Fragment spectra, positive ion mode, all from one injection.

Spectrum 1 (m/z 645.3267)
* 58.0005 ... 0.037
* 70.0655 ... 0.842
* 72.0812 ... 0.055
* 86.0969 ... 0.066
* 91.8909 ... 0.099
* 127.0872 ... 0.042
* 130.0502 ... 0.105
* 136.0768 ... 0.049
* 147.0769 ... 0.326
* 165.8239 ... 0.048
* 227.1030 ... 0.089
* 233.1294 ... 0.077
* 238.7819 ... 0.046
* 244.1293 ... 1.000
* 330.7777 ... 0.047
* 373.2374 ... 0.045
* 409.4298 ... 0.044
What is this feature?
Low-mass fragments fit 147.0769 C5H11N2O3+, 130.0502 C5H8NO3+, 86.0969 C5H12N+, 72.0812 C4H10N+, 70.0655 C4H8N+. Often a marker: 70.0655 (proline immonium); isomers are possible. RT = 6.0 min

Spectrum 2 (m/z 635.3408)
* 70.0656 ... 1.000 [C4H8N+]
* 86.0966 ... 0.197 [C5H12N+]
* 211.1440 ... 0.031
* 217.1187 ... 0.213 [C9H17N2O4+]
* 314.1716 ... 0.320 [C14H24N3O5+]
Which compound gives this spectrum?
Ion formula probably C30H47N6O9+. RT = 6.0 min

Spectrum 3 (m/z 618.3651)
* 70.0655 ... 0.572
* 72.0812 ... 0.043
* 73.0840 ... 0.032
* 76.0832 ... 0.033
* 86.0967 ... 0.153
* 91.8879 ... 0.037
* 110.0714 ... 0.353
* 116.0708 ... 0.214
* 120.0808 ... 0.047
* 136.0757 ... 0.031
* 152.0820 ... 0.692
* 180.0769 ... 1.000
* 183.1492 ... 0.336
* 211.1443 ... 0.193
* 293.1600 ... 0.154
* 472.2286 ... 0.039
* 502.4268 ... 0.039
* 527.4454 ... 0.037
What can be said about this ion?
Low-mass fragments fit 152.0820 C7H10N3O+, 116.0708 C5H10NO2+, 110.0714 C5H8N3+, 86.0967 C5H12N+, 70.0655 C4H8N+. Often a marker: 110.0714 (histidine immonium), 86.0967 (leucine or isoleucine immonium), 70.0655 (proline immonium); isomers are possible. Ranked ion formulas (unconfirmed): C35H48N5O5+ (score 0.11, explains 84%). RT = 6.0 min

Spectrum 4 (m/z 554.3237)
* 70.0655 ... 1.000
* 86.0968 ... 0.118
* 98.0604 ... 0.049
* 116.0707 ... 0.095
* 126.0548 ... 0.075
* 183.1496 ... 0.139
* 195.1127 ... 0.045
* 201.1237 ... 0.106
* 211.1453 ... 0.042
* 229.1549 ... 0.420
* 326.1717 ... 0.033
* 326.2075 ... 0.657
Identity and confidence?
Low-mass fragments fit 126.0548 C6H8NO2+, 116.0707 C5H10NO2+, 86.0968 C5H12N+, 70.0655 C4H8N+. Often a marker: 70.0655 (proline immonium); isomers are possible. Ranked ion formulas (unconfirmed): C31H44N3O6+ (score 0.17, explains 93%). RT = 6.1 min

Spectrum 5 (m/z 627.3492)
* 70.0655 ... 1.000 [C4H8N+]
* 72.0812 ... 0.092 [C4H10N+]
* 86.0966 ... 0.148 [C5H12N+]
* 91.8858 ... 0.063
* 91.8904 ... 0.063
* 120.0810 ... 0.082 [C8H10N+]
* 127.0867 ... 0.110 [C6H11N2O+]
* 135.9420 ... 0.053
* 155.0816 ... 0.170 [C7H11N2O2+]
* 157.0964 ... 0.056
* 185.0923 ... 0.109 [C8H13N2O3+]
* 217.1330 ... 0.065 [C13H17N2O+]
* 229.1553 ... 0.156 [C11H21N2O3+]
* 251.9659 ... 0.067
* 298.1983 ... 0.057 [C11H28N3O6+]
* 302.1710 ... 0.224 [C13H24N3O5+]
* 346.0256 ... 0.062
* 383.2288 ... 0.067 [C18H31N4O5+]
Identity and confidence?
Tentatively Isoleucine, L-prolyl-phenylalanyl-prolylglycyl-prolyl-, CCC(C)C(NC(=O)C1CCCN1C(=O)CNC(=O)C1CCCN1C(=O)C(Cc1ccccc1)NC(=O)C1CCCN1)C(=O)O or a related isomer (C32H46N6O7, [M+H]+). Likely class: Polypeptides. This scan alone may not settle the call. RT = 6.1 min.
Candidates for C32H46N6O7 [M+H]+, with the chance of each: Isoleucine, L-prolyl-phenylalanyl-prolylglycyl-prolyl-, CCC(C)C(NC(=O)C1CCCN1C(=O)CNC(=O)C1CCCN1C(=O)C(Cc1ccccc1)NC(=O)C1CCCN1)C(=O)O (0.66) | not listed (0.34)

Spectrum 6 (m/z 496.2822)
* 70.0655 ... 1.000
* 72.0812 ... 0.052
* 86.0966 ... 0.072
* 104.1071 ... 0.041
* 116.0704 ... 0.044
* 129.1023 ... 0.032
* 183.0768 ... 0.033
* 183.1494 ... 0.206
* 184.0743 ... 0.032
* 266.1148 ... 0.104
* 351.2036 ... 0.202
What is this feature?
Low-mass fragments fit 86.0966 C5H12N+, 72.0812 C4H10N+, 70.0655 C4H8N+. Often a marker: 70.0655 (proline immonium); isomers are possible. RT = 6.1 min

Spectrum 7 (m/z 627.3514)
* 70.0655 ... 1.000 [C4H8N+]
* 72.0812 ... 0.126 [C4H10N+]
* 86.0968 ... 0.151 [C5H12N+]
* 91.8901 ... 0.160
* 120.0809 ... 0.103 [C8H10N+]
* 127.0872 ... 0.126 [C6H11N2O+]
* 155.0822 ... 0.174 [C7H11N2O2+]
* 172.1126 ... 0.069 [C12H14N+]
* 183.1499 ... 0.094 [C10H19N2O+]
* 185.0926 ... 0.078 [C8H13N2O3+]
* 217.1356 ... 0.076
* 217.8403 ... 0.061
* 224.0569 ... 0.080 [C11H6N5O+]
* 229.1551 ... 0.182 [C11H21N2O3+]
* 302.1740 ... 0.141
* 355.2039 ... 0.063
* 370.6698 ... 0.061
* 509.7528 ... 0.065
Which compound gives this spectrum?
Tentatively Isoleucine, L-prolyl-phenylalanyl-prolylglycyl-prolyl-, CCC(C)C(NC(=O)C1CCCN1C(=O)CNC(=O)C1CCCN1C(=O)C(Cc1ccccc1)NC(=O)C1CCCN1)C(=O)O or a related isomer (C32H46N6O7, [M+H]+). This scan alone may not settle the call. RT = 6.1 min.
Candidates for C32H46N6O7 [M+H]+, with the chance of each: Isoleucine, L-prolyl-phenylalanyl-prolylglycyl-prolyl-, CCC(C)C(NC(=O)C1CCCN1C(=O)CNC(=O)C1CCCN1C(=O)C(Cc1ccccc1)NC(=O)C1CCCN1)C(=O)O (0.66) | not listed (0.34)

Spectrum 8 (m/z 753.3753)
* 70.0656 ... 1.000 [C4H8N+]
* 86.0966 ... 0.175 [C5H12N+]
* 115.0867 ... 0.342 [C5H11N2O+]
* 226.1181 ... 0.314 [C10H16N3O3+]
* 242.0603 ... 0.054
* 355.1630 ... 0.070
* 472.2449 ... 0.065 [C25H34N3O6+]
* 532.1217 ... 0.060
What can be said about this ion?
Ion C33H53N8O12+, likely [M+H]+ of C33H52N8O12; structure open. RT = 6.1 min.
Candidates for C33H52N8O12 [M+H]+, with the chance of each: CC(C)CC(NC(=O)CNC(=O)C1CCC(=O)N1)C(=O)N1CCCC1C(=O)NC(CCC(N)=O)C(=O)NC(CCC(=O)O)C(=O)NC(C(=O)O)C(C)C (in silico) (0.06) | CCC(C)C(NC(=O)CNC(=O)C1CCC(=O)N1)C(=O)N1CCCC1C(=O)NC(CCC(N)=O)C(=O)NC(CCC(=O)O)C(=O)NC(C(=O)O)C(C)C (in silico) (0.04) | not listed (0.90)

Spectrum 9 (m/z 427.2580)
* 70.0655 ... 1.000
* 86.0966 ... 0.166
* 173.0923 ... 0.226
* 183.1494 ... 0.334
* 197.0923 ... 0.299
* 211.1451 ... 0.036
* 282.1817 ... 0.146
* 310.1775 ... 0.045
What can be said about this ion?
Low-mass fragments fit 173.0923 C7H13N2O3+, 86.0966 C5H12N+, 70.0655 C4H8N+. Often a marker: 86.0966 (leucine or isoleucine immonium), 70.0655 (proline immonium); isomers are possible. Ranked ion formulas (unconfirmed): C25H35N2O4+ (score 0.15, explains 86%). RT = 6.1 min

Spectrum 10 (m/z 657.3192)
* 62.9337 ... 0.045
* 70.0655 ... 1.000 [C4H8N+]
* 72.0812 ... 0.301 [C4H10N+]
* 86.0967 ... 0.396 [C5H12N+]
* 98.0601 ... 0.105 [C5H8NO+]
* 126.0552 ... 0.107 [C6H8NO2+]
* 135.0385 ... 0.047
* 171.1492 ... 0.112 [C9H19N2O+]
* 199.1443 ... 0.077 [C10H19N2O2+]
* 219.0423 ... 0.053
* 229.1550 ... 0.365 [C11H21N2O3+]
* 263.1402 ... 0.183
* 326.2083 ... 0.534
* 360.1927 ... 0.278
* 367.3629 ... 0.050
* 425.3192 ... 0.050
Which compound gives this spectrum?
Ion formula probably C30H46N6NaO9+. This ion alone may not settle the call. RT = 6.2 min

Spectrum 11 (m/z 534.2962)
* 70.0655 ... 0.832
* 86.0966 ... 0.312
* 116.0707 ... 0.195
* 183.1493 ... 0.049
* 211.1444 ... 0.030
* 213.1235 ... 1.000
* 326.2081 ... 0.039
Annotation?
Low-mass fragments fit 116.0707 C5H10NO2+, 86.0966 C5H12N+, 70.0655 C4H8N+. Often a marker: 86.0966 (leucine or isoleucine immonium), 70.0655 (proline immonium); isomers are possible. Ranked ion formulas (unconfirmed): C31H40N3O5+ (score 0.34, explains 90%). RT = 6.2 min

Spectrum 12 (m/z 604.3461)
* 70.0655 ... 1.000 [C4H8N+]
* 72.0812 ... 0.092 [C4H10N+]
* 84.0448 ... 0.068 [C4H6NO+]
* 85.9439 ... 0.058
* 86.0968 ... 0.261 [C5H12N+]
* 91.8868 ... 0.162
* 102.0547 ... 0.053 [C4H8NO2+]
* 110.0715 ... 0.235 [C5H8N3+]
* 116.0705 ... 0.152 [C5H10NO2+]
* 120.0807 ... 0.192 [C8H10N+]
* 136.0762 ... 0.064 [C8H10NO+]
* 166.0610 ... 0.535 [C7H8N3O2+]
* 183.1486 ... 0.281 [C10H19N2O+]
* 211.1445 ... 0.154 [C11H19N2O2+]
* 229.1545 ... 0.106 [C11H21N2O3+]
* 234.2450 ... 0.058
* 279.1450 ... 0.076
* 581.1028 ... 0.067
Identity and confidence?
Ion C29H46N7O7+, likely [M+H]+ of C29H45N7O7; structure open. Likely class: Polypeptides. This scan alone may not settle the call. RT = 6.2 min

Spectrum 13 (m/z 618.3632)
* 70.0655 ... 0.530 [C4H8N+]
* 72.0812 ... 0.031
* 86.0964 ... 0.094 [C5H12N+]
* 91.8864 ... 0.034
* 110.0714 ... 0.301 [C5H8N3+]
* 116.0709 ... 0.210 [C5H10NO2+]
* 120.0807 ... 0.030
* 152.0820 ... 0.642 [C7H10N3O+]
* 180.0769 ... 1.000 [C8H10N3O2+]
* 183.1495 ... 0.367 [C10H19N2O+]
* 211.1447 ... 0.195 [C11H19N2O2+]
* 217.1326 ... 0.096
* 229.1563 ... 0.040
* 293.1612 ... 0.169 [C14H21N4O3+]
* 326.2087 ... 0.036
What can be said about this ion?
Ion formula probably C30H48N7O7+. This scan alone may not settle the call. RT = 6.2 min

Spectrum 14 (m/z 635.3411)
* 70.0655 ... 1.000 [C4H8N+]
* 86.0966 ... 0.257 [C5H12N+]
* 98.0601 ... 0.038
* 116.0706 ... 0.030
* 126.0553 ... 0.065 [C6H8NO2+]
* 183.1493 ... 0.033
* 217.1184 ... 0.210 [C9H17N2O4+]
* 314.1713 ... 0.320 [C14H24N3O5+]
Which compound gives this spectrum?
Ion formula probably C30H47N6O9+. RT = 6.2 min

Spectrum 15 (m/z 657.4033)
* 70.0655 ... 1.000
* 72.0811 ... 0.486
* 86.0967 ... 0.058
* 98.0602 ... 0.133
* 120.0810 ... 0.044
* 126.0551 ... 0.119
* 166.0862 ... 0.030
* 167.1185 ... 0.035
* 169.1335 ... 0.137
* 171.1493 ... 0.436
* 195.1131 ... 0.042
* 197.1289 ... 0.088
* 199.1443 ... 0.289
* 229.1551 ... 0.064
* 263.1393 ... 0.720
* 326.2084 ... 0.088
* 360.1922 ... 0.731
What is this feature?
Low-mass fragments fit 171.1493 C9H19N2O+, 126.0551 C6H8NO2+, 98.0602 C5H8NO+, 86.0967 C5H12N+, 72.0811 C4H10N+, 70.0655 C4H8N+. Often a marker: 70.0655 (proline immonium); isomers are possible. RT = 6.2 min

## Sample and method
Source given for the study: 818|Bacteroides thetaiotaomicron
Acquired on: Q Exactive
Study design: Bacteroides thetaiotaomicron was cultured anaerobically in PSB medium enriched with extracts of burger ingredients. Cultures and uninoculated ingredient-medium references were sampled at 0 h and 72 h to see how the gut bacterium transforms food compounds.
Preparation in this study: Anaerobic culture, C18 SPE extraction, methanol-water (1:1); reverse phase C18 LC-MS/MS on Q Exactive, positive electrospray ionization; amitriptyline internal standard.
Sample metadata: treatment: Beef extract; method: C18 reverse phase, positive mode, Q Exactive; time: 72 h; medium: PSB; extract: C18 SPE, methanol-water (1:1)
Data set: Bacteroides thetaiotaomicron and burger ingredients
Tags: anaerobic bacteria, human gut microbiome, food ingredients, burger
